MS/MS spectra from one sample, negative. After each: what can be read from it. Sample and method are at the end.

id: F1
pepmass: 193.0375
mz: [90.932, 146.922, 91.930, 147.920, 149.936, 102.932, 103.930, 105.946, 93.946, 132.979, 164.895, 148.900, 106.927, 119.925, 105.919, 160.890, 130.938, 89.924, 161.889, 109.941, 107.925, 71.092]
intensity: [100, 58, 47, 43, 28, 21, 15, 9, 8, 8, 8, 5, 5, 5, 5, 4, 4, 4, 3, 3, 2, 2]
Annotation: Reads as inorganic or metal-containing ion. The spectrum may be mixed. RT = 1263 s CE 21.5.

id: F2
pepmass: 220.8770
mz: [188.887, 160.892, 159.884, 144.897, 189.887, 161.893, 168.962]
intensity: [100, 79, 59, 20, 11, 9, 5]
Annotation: Reads as inorganic or metal-containing ion. RT = 1263 s CE 21.5.

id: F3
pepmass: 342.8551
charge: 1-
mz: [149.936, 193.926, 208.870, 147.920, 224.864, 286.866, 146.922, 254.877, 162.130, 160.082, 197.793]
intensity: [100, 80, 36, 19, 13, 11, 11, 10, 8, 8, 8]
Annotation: Reads as inorganic or metal-containing ion. RT = 1264 s CE 21.5.

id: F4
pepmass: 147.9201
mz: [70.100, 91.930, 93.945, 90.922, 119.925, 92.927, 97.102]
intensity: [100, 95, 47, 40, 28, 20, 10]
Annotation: Reads as inorganic or metal-containing ion. RT = 1264 s CE 21.5.

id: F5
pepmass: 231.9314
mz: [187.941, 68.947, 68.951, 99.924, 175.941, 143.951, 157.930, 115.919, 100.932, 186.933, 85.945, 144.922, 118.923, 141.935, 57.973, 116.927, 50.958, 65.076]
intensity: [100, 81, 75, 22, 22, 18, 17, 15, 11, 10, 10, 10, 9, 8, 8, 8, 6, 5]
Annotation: Reads as inorganic or metal-containing ion. RT = 1264 s CE 21.5.

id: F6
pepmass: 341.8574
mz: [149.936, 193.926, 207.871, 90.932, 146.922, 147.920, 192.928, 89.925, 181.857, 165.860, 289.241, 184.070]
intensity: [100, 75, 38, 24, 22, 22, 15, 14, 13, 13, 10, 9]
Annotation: Reads as inorganic or metal-containing ion. RT = 1264 s CE 21.5.

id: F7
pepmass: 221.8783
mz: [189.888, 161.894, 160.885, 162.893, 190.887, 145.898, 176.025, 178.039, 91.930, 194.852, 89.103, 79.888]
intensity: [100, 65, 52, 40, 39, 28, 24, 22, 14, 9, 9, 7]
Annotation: Reads as inorganic or metal-containing ion. RT = 1264 s CE 21.5.

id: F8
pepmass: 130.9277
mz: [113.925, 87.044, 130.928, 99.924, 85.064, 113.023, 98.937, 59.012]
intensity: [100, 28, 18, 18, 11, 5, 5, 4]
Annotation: Reads as inorganic or metal-containing ion. RT = 1265 s CE 21.5.

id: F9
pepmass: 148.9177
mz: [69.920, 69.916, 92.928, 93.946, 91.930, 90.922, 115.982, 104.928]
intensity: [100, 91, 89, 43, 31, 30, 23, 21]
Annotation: Reads as inorganic or metal-containing ion. RT = 1266 s CE 21.5.

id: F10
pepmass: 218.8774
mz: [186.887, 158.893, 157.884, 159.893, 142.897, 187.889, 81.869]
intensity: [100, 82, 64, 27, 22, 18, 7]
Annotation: Reads as inorganic or metal-containing ion. RT = 1266 s CE 21.5.

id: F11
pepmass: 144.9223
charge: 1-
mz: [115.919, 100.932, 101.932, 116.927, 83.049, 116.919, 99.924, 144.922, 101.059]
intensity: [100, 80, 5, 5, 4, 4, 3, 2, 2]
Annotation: Reads as inorganic or metal-containing ion. RT = 1267 s CE 21.5.

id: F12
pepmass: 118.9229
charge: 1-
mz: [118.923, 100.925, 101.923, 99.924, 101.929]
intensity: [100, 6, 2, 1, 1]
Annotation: Reads as inorganic or metal-containing ion. RT = 1267 s CE 21.5.

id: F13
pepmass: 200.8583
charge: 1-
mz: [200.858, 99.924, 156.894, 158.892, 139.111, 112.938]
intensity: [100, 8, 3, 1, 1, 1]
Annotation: Reads as inorganic or metal-containing ion. RT = 1267 s CE 21.5.

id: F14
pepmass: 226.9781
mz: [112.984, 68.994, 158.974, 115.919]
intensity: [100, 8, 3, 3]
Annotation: Reads as inorganic or metal-containing ion. This scan alone may not settle the call. RT = 1267 s CE 21.5.

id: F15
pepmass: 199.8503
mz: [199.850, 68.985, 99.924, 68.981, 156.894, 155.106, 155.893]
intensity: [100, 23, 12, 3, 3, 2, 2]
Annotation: Reads as inorganic or metal-containing ion. RT = 1267 s CE 21.5.

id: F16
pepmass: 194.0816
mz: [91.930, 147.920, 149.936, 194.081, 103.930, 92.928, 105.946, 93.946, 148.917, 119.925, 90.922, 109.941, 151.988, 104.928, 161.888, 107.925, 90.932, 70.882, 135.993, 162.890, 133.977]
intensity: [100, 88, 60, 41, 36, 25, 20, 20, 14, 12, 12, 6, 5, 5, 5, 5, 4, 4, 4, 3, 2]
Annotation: Reads as inorganic or metal-containing ion. The spectrum may be mixed. RT = 1267 s CE 21.5.

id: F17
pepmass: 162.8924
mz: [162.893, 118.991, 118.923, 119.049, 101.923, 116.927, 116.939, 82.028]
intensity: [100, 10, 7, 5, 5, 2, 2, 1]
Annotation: Reads as inorganic or metal-containing ion. This scan alone may not settle the call. RT = 1267 s CE 21.5.

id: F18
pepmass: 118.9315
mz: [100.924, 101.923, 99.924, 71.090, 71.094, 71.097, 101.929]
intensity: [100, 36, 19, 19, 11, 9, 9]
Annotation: Reads as inorganic or metal-containing ion. The spectrum may be mixed. RT = 1268 s CE 21.5.

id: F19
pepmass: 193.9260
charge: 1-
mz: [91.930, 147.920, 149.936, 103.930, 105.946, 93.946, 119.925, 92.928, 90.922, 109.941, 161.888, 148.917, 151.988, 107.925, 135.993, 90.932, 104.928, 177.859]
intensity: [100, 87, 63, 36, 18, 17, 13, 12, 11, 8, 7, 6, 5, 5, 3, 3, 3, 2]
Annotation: Reads as inorganic or metal-containing ion. RT = 1268 s CE 21.5.

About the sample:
Organism: Solanum lycopersicum
Instrument: Thermo Q Exactive Plus Orbitrap
Preparation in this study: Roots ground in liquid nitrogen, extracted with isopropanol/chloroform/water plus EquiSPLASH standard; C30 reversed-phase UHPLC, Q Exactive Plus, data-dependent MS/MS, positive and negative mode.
Strain: Moneymaker
Extract: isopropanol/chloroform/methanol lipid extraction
Method: C30 reversed phase, negative mode
Treatment: hypoxia (48 h waterlogging)
Material: roots
Project: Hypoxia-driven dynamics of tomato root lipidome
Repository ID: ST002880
